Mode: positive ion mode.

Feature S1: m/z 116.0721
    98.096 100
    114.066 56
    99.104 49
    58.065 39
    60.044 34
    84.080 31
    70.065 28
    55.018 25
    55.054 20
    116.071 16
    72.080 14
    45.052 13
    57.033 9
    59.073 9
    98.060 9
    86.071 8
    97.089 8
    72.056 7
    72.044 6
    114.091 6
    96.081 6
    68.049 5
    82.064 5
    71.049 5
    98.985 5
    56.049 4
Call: Ion C5H10NO2+, likely [M+H]+ of C5H9NO2; structure open. tR 0.9 min.

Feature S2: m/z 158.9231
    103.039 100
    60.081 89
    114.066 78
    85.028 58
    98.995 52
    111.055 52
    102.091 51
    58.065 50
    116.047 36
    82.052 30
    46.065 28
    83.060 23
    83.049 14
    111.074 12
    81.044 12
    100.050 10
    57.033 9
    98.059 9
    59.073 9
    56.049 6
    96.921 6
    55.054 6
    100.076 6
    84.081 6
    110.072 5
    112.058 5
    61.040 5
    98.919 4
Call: No confident match or formula. tR 0.7 min.

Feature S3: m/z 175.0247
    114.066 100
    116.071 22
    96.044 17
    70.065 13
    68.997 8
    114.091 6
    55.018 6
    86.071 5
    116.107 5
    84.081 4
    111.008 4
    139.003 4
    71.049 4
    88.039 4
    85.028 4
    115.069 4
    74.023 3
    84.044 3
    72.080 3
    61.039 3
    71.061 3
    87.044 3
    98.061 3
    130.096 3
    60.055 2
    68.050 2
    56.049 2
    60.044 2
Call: Small ions: 55.018 C3H3O+. tR 0.8 min.

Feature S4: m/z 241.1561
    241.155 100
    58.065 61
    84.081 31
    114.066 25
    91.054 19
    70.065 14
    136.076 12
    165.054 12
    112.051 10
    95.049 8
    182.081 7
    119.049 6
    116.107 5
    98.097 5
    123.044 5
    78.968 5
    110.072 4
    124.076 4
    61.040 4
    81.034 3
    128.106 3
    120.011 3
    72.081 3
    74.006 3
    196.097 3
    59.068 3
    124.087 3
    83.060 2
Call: Best ion formula, uncertain: C12H21N2O3+. The call may need more than this one scan. tR 0.8 min.
Assigned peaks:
241.155 C12H21N2O3+ precursor
196.097 C10H14NO3+ loss of C2H7N
182.081 C9H12NO3+ loss of C3H9N
136.076 C8H10NO+
128.106 C7H14NO+
124.076 C7H10NO+
123.044 C7H7O2+
119.049 C8H7O+
116.107 C6H14NO+
98.097 C6H12N+
95.049 C6H7O+
91.054 C7H7+
84.081 C5H10N+
83.060 C4H7N2+
81.034 C5H5O+
72.081 C4H10N+
70.065 C4H8N+
58.065 C3H8N+

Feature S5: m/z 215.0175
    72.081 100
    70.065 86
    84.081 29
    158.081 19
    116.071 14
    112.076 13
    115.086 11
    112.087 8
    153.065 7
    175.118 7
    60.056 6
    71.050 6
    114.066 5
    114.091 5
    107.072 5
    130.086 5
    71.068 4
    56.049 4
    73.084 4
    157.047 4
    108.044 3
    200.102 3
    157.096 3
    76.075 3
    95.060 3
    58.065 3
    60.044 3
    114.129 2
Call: Unassigned. tR 0.8 min.

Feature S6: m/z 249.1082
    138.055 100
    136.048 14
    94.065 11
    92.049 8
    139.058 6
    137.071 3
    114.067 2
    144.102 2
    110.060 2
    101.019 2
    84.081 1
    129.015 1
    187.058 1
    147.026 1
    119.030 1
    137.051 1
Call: Tentatively Creatinine, CN1CC(=O)NC1=N (C4H7N3O, [2M+Na]+). Another ion of the same compound would help confirm this. tR 0.7 min.
Assigned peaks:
136.048 C4H7N3NaO+

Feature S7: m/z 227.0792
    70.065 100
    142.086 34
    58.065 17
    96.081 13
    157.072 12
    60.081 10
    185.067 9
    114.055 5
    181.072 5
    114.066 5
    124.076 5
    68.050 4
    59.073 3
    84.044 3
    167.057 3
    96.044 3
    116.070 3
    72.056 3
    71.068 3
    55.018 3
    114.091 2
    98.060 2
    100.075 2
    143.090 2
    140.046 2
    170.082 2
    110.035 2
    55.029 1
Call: Ion C8H11N4O4+, likely [M+H]+ of C8H10N4O4; structure open. tR 0.9 min.
Chance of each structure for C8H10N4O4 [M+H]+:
5-Acetylamino-6-formylamino-3-methyluracil, CC(=O)Nc1c(NC=O)[nH]c(=O)n(C)c1=O 32%
CC(=O)Nc1[nH]c(=O)n(C)c(=O)c1NC=O 18%
other 50%
Assigned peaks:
185.067 C6H9N4O3+ loss of C2H2O
181.072 C7H9N4O2+ loss of CH2O2
157.072 C5H9N4O2+ loss of C3H2O2
124.076 C7H10NO+
114.066 C4H8N3O+
114.055 C5H8NO2+
96.081 C6H10N+
70.065 C4H8N+
58.065 C3H8N+

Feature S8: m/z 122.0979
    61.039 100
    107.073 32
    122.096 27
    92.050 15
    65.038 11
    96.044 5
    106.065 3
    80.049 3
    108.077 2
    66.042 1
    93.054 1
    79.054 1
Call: Best ion formula, uncertain: C8H12N+. Some main peaks are unassigned, so the spectrum may be mixed. tR 0.8 min.

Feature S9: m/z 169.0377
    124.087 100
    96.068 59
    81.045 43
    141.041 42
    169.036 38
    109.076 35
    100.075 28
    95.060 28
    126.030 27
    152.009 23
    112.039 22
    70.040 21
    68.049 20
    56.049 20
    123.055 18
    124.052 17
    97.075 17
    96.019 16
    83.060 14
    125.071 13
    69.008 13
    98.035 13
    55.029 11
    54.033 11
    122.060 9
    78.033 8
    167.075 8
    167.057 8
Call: Composition C5H5N4O3+; not identified further. Some main peaks are unassigned, so the spectrum may be mixed. tR 0.8 min.

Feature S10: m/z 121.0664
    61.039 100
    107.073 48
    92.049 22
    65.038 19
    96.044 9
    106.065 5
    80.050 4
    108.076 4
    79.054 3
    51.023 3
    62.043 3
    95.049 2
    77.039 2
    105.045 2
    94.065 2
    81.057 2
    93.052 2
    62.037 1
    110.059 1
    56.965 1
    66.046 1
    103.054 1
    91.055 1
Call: Best ion formula, uncertain: C8H9O+. May be an in-source fragment. Some main peaks are unassigned, so the spectrum may be mixed. tR 0.9 min.

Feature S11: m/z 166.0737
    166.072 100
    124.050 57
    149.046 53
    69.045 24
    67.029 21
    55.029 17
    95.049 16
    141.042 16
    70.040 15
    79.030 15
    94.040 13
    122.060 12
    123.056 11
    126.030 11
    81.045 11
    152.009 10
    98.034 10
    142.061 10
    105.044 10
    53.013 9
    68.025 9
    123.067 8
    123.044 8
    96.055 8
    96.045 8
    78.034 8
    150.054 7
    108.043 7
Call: Tentatively 7-MeG, Cn1cnc2nc(N)nc(O)c21 (C6H7N5O, [M+H]+). tR 0.8 min.
Chance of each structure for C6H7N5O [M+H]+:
7-MeG, Cn1cnc2nc(N)nc(O)c21 66%
9-Methylguanine, Cn1cnc2c(O)nc(N)nc21 6%
1,6-diamino-5H-imidazo[4,5-c]pyridin-4-one, Nc1cc2c(ncn2N)c(=O)[nH]1 4%
other 24%
Assigned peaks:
166.072 C6H8N5O+ precursor
149.046 C6H5N4O+ loss of NH3
124.050 C5H6N3O+ loss of CH2N2
123.067 C5H7N4+ loss of HNCO
98.034 C3H4N3O+ loss of C3H4N2
94.040 C4H4N3+ loss of C2H4N2O
81.045 C4H5N2+ loss of C2H3N3O
79.030 C4H3N2+ loss of C2H5N3O
69.045 C3H5N2+ loss of C3H3N3O
67.029 C3H3N2+ loss of C3H5N3O
55.029 C2H3N2+
53.013 C2HN2+

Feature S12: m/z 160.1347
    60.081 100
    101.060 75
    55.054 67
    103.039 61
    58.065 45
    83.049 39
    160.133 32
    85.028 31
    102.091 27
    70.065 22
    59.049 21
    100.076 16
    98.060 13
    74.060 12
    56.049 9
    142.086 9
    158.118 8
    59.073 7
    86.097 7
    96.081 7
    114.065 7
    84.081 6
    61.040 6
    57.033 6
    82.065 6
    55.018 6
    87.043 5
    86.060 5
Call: Tentatively (2-hydroxy-4-oxopentyl)-trimethylazanium, CC(=O)CC(O)C[N+](C)(C)C (C8H18NO2, [M]+). tR 0.8 min.
Chance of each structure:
(2-hydroxy-4-oxopentyl)-trimethylazanium, CC(=O)CC(O)C[N+](C)(C)C as [M]+ 54%
4-aminovaleric acid betaine, CC(CCC(=O)[O-])[N+](C)(C)C as [M+H]+ 4%
other 42%
Assigned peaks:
160.133 C8H18NO2+ precursor
102.091 C5H12NO+ loss of C3H6O
101.060 C5H9O2+ loss of C3H9N
100.076 C5H10NO+ loss of C3H8O
98.060 C5H8NO+ loss of C3H10O
96.081 C6H10N+ loss of C2H8O2
87.043 C4H7O2+ loss of C4H11N
86.097 C5H12N+ loss of C3H6O2
86.060 C4H8NO+ loss of C4H10O
85.028 C4H5O2+ loss of C4H13N
84.081 C5H10N+ loss of C3H8O2
83.049 C5H7O+ loss of C3H11NO
82.065 C5H8N+ loss of C3H10O2
74.060 C3H8NO+ loss of C5H10O
70.065 C4H8N+ loss of C4H10O2
60.081 C3H10N+
59.049 C3H7O+
58.065 C3H8N+
57.033 C3H5O+
56.049 C3H6N+
55.054 C4H7+
55.018 C3H3O+

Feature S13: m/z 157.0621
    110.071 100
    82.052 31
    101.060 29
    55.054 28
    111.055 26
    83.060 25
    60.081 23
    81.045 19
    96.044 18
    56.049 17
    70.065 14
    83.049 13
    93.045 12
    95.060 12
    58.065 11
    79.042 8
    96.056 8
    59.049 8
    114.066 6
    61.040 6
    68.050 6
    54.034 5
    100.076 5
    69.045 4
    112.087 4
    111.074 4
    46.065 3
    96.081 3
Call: Ion C6H9N2O3+, likely [M+H]+ of C6H8N2O3; structure open. tR 0.7 min.
Chance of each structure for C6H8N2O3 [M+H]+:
O=C(O)C(O)Cc1c[nH]cn1 45%
other 55%
Assigned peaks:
111.055 C5H7N2O+ loss of CH2O2
101.060 C5H9O2+ loss of CN2O
96.044 C5H6NO+ loss of CH3NO2
95.060 C5H7N2+ loss of CH2O3
93.045 C5H5N2+ loss of CH2O2 + H2O
83.060 C4H7N2+ loss of C2H2O3
83.049 C5H7O+ loss of CH2N2O2
81.045 C4H5N2+ loss of C2H4O3
70.065 C4H8N+ loss of C2HNO3
69.045 C3H5N2+ loss of C3H4O3
68.050 C4H6N+ loss of C2H3NO3
59.049 C3H7O+ loss of C3H2N2O2
58.065 C3H8N+ loss of C3HNO3
56.049 C3H6N+
55.054 C4H7+
54.034 C3H4N+

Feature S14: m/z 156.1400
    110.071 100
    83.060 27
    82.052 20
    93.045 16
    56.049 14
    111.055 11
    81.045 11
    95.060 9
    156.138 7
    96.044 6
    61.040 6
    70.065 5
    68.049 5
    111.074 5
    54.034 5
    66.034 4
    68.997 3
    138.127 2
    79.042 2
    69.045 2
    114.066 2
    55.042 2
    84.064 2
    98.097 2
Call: Small ions: 56.049 C3H6N+. Tentative formulas, best first: C9H18NO+, score 0.43. tR 0.8 min.

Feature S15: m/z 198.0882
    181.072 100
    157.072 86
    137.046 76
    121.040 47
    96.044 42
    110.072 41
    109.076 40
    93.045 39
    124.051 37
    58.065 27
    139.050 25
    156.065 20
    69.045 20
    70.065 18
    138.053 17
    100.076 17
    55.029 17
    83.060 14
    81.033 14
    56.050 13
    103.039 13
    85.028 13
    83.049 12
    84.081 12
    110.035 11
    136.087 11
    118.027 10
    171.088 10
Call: Composition C8H12N3O3+; not identified further. Another ion of the same compound would help confirm this. tR 0.7 min.
Assigned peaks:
156.065 C7H10NO3+ loss of CH2N2
136.087 C7H10N3+ loss of CH2O3
124.051 C5H6N3O+ loss of C3H6O2
121.040 C6H5N2O+ loss of C2H7NO2
110.072 C5H8N3+ loss of C3H4O3
110.035 C4H4N3O+ loss of C4H8O2
109.076 C6H9N2+ loss of C2H3NO3
103.039 C4H7O3+ loss of C4H5N3
100.076 C5H10NO+ loss of C3H2N2O2
96.044 C5H6NO+
93.045 C5H5N2+
85.028 C4H5O2+
84.081 C5H10N+
83.060 C4H7N2+
83.049 C5H7O+
81.033 C5H5O+
70.065 C4H8N+
69.045 C3H5N2+
58.065 C3H8N+
56.050 C3H6N+
55.029 C2H3N2+

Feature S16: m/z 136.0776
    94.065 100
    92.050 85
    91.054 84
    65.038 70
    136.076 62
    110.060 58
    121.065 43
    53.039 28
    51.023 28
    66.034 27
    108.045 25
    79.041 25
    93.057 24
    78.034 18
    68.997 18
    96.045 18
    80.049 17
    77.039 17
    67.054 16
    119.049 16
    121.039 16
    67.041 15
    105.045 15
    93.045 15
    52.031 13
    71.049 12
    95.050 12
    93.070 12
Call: Best ion formula, uncertain: C8H10NO+. May be an in-source fragment. tR 0.9 min.
Assigned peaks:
136.076 C8H10NO+ precursor
119.049 C8H7O+ loss of NH3
110.060 C6H8NO+ loss of C2H2
108.045 C6H6NO+ loss of C2H4
96.045 C5H6NO+ loss of C3H4
95.050 C6H7O+ loss of C2H3N
94.065 C6H8N+ loss of C2H2O
93.070 C7H9+ loss of HNCO
92.050 C6H6N+ loss of C2H4O
91.054 C7H7+ loss of CH3NO
80.049 C5H6N+ loss of C3H4O
78.034 C5H4N+ loss of C3H6O
77.039 C6H5+ loss of C2H5NO
71.049 C4H7O+ loss of C4H3N
67.054 C5H7+ loss of C3H3NO
66.034 C4H4N+ loss of C4H6O
65.038 C5H5+ loss of C3H5NO
53.039 C4H5+ loss of C4H5NO
51.023 C4H3+ loss of C4H7NO

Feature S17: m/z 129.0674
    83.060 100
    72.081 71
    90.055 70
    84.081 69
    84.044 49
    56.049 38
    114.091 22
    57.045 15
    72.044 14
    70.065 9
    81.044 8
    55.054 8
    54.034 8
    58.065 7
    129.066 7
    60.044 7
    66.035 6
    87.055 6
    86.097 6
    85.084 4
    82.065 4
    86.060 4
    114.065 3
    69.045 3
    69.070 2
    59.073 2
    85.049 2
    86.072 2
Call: Ion C5H9N2O2+, likely [M+H]+ of C5H8N2O2; structure open. tR 0.7 min.
Assigned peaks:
129.066 C5H9N2O2+ precursor
90.055 C3H8NO2+ loss of C2HN
87.055 C3H7N2O+ loss of C2H2O
84.044 C4H6NO+ loss of CH3NO
83.060 C4H7N2+ loss of CH2O2
81.044 C4H5N2+ loss of CH4O2
72.044 C3H6NO+ loss of C2H3NO
70.065 C4H8N+ loss of CHNO2
66.035 C4H4N+ loss of CH5NO2
60.044 C2H6NO+ loss of C3H3NO
58.065 C3H8N+ loss of C2HNO2
57.045 C2H5N2+ loss of C3H4O2
56.049 C3H6N+ loss of C2H3NO2
55.054 C4H7+ loss of CH2N2O2
54.034 C3H4N+ loss of C2H5NO2

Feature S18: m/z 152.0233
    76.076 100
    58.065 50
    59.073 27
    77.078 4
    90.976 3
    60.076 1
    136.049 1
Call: Composition C4H7KN3O+; not identified further. Another ion of the same compound would help confirm this. Some main peaks are unassigned, so the spectrum may be mixed. tR 0.7 min.

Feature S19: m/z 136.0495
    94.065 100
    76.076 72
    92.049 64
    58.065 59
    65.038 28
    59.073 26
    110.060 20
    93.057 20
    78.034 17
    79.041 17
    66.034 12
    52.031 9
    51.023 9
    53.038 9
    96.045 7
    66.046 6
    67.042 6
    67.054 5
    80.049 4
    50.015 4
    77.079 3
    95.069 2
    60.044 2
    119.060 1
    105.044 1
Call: Composition C4H7N3NaO+; not identified further. Another ion of the same compound would help confirm this. Some main peaks are unassigned, so the spectrum may be mixed. tR 0.7 min.

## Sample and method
Sample origin: Homo sapiens
Acquired on: impact II
Study design: Comparison of full-scan, data-dependent and data-independent acquisition modes in untargeted LC-MS metabolomics. A standard mixture of 134 endogenous metabolites and a human urine sample were analysed at high and low amounts. These runs are reversed-phase positive mode DDA.
This injection: dose: High concentration; method: reversed-phase, positive mode; material: urine
Dataset: MetaboLights MTBLS1572 - GNPS Comparison of Full-Scan, Data-Dependent, and Data-Independent Acquisition Modes in Liquid Chromatography-Mass Spectrometry Based Untargeted Metabolomics.
Keywords: GNPS Metabolomics MetaboLights
Accession: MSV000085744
